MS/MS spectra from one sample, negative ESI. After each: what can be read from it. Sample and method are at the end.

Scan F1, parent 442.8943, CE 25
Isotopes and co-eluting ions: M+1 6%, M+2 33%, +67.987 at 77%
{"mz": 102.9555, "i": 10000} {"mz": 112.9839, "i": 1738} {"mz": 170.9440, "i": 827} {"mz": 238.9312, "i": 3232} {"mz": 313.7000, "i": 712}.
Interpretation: Likely inorganic or metal-containing ion. Observed at 18.0 min.

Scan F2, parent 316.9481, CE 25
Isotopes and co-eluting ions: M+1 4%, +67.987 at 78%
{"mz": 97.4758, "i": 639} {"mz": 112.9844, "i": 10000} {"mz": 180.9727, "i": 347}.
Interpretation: Probably not a sample metabolite as such: salt cluster ion, C5HO6F6Na2-. A better scan would help confirm this. Observed at 18.2 min.

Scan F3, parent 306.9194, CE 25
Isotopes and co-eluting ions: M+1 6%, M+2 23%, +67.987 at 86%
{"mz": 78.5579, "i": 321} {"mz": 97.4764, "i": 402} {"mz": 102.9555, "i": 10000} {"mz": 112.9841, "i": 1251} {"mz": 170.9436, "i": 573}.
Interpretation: Likely inorganic or metal-containing ion. Observed at 18.3 min.

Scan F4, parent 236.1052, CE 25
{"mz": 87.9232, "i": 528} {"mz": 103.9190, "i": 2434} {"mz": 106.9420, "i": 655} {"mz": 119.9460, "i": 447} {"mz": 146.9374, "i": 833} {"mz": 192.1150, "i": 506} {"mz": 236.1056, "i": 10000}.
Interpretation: Likely inorganic or metal-containing ion. The spectrum may be mixed. Observed at 18.6 min.

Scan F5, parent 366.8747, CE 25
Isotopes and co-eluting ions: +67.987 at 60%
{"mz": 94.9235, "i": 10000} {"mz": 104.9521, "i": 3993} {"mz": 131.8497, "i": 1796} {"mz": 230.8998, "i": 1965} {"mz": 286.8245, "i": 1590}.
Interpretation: Likely inorganic or metal-containing ion. A better scan would help confirm this. Observed at 18.6 min.

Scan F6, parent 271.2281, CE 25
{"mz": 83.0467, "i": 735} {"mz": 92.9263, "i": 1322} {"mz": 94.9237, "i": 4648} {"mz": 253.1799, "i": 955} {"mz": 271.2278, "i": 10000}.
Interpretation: Tentative composition C16H31O3-. A better scan would help confirm this. The spectrum may be mixed. Observed at 18.6 min.

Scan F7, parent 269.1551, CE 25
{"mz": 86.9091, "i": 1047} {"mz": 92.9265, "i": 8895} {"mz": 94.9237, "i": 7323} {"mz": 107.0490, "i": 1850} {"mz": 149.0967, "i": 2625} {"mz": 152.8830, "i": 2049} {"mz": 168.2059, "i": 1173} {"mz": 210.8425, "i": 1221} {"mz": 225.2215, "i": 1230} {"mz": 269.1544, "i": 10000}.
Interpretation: Tentative composition C18H21O2-. The spectrum may be mixed. Observed at 18.6 min.

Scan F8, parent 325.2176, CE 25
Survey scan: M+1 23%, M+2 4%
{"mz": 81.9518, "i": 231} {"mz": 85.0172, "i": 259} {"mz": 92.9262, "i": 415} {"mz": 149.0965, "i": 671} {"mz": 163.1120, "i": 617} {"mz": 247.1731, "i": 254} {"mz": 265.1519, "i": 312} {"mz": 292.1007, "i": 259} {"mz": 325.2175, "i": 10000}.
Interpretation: Tentative composition C22H29O2-. Observed at 18.7 min.

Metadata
Source: Homo sapiens
Instrument: Thermo Q Exactive Orbitrap
Run details: a blank or control run
Extract: methanol-chloroform lipid extraction
Material: renal cancer cells
Medium: DMEM with 10% fetal bovine serum
Method: negative ion mode
Genotype: control shRNA (shNC)
Strain: RCC4
Title: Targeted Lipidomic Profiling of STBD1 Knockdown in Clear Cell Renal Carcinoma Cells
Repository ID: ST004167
